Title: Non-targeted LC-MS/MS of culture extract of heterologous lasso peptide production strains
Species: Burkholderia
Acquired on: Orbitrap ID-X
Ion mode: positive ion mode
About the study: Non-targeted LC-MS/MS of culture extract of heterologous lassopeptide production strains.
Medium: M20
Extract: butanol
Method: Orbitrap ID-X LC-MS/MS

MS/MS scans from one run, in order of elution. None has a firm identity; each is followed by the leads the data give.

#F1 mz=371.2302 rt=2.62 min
[70.065,257] <C4H8N+>;
[72.081,156] <C4H10N+>;
[95.085,75] <C7H11+>;
[101.060,71] <C5H9O2+>;
[111.044,76] <C6H7O2+>;
[112.112,332] <C7H14N+>;
[135.044,324] <C8H7O2+>;
[138.066,82] <C6H8N3O+>;
[160.076,96] <C10H10NO+>;
[169.134,999] <C9H17N2O+>;
[197.129,453] <C10H17N2O2+ (C7H14N2O3 lost)>;
[221.127,77];
[272.161,148] <C12H22N3O4+ (C5H9NO lost)>;
[302.101,58]
Result: Ion formula C17H31N4O5+; adduct and structure open. This scan alone may not settle the call. Estimated probability 0.95.
Ranked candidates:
0.04 Glu-Lys-Leu, CC(C)CC(NC(=O)C(CCCCN)NC(=O)C(N)CCC(=O)O)C(=O)O as [M+H-H2O]+
0.03 CC(C)CC(NC(=O)C(CCCCN)NC(=O)C1CCC(=O)N1)C(=O)O as [M+H]+ (in silico)
0.03 Glu-Lys-Ile, CCC(C)C(NC(=O)C(CCCCN)NC(=O)C(N)CCC(=O)O)C(=O)O as [M+H-H2O]+
0.90 not listed

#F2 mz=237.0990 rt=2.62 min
[55.935,121];
[59.050,244] <C3H7O+ (C7H6N4O2 lost)>;
[69.034,160] <C4H5O+ (C6H8N4O2 lost)>;
[70.065,76] <C4H8N+ (C6H5N3O3 lost)>;
[84.081,51] <C5H10N+ (C5H3N3O3 lost)>;
[101.060,96] <C5H9O2+ (C5H4N4O lost)>;
[120.082,101] <C8H10N+ (C2H3N3O3 lost)>;
[130.066,42] <C9H8N+ (CH5N3O3 lost)>;
[137.047,999] <C7H7NO2+•>;
[146.061,103]
Result: [M+H]+ of C10H12N4O3; a weak lead is Didanosine, O=c1nc[nH]c2c1ncn2C1CCC(CO)O1 or something close to it. Likely class: Imidazopyrimidines. Estimated probability 0.63.
Ranked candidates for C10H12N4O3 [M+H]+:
0.46 Didanosine, O=c1nc[nH]c2c1ncn2C1CCC(CO)O1
0.06 COC(=O)CC(C)n1cnc2c(=O)[nH]cnc21 (in silico)
0.48 not listed

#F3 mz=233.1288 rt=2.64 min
[60.044,261] <C2H6NO+ (C11H11NO lost)>;
[70.065,70] <C4H8N+ (C9H9NO2 lost)>;
[87.055,65] <C3H7N2O+ (C10H10O lost)>;
[91.054,96] <C7H7+ (C6H10N2O2 lost)>;
[110.071,115];
[120.081,999] <C8H10N+ (C5H7NO2 lost)>;
[144.081,80] <C10H10N+ (C3H7NO2 lost)>;
[162.092,85] <C10H12NO+ (C3H5NO lost)>;
[207.114,55] <C11H15N2O2+ (C2H2 lost)>
Result: Ion formula probably C13H17N2O2+. Estimated probability 0.83.
